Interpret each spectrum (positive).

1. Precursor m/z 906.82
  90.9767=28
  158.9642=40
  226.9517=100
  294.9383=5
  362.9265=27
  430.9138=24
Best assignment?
Probably not a sample metabolite as such: salt cluster ion, C13H13O26Na14+. This scan alone may not settle the call. Observed at 13.1 min.

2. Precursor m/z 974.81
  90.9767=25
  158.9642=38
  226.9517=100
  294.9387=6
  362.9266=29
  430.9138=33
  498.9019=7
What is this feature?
Probably not a sample metabolite as such: salt cluster ion, C14H10O24F6Na13+. Observed at 13.1 min.

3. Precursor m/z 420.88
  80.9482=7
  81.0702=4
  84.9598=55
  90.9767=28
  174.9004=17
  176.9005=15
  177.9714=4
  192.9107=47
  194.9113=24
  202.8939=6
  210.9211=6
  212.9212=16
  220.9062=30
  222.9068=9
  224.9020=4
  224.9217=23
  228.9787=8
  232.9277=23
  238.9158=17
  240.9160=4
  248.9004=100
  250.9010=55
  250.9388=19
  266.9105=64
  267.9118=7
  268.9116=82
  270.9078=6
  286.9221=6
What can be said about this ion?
Likely inorganic or metal-containing ion. Observed at 13.1 min.

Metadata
Source given for the study: environmental samples
Acquired on: Q Exactive
Preparation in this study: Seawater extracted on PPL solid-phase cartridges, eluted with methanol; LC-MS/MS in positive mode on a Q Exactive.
Extract: PPL solid-phase extraction
Material: seawater dissolved organic matter
Method: positive mode
Project: Marine DOM Hawaii K-Bay Survey
Tags: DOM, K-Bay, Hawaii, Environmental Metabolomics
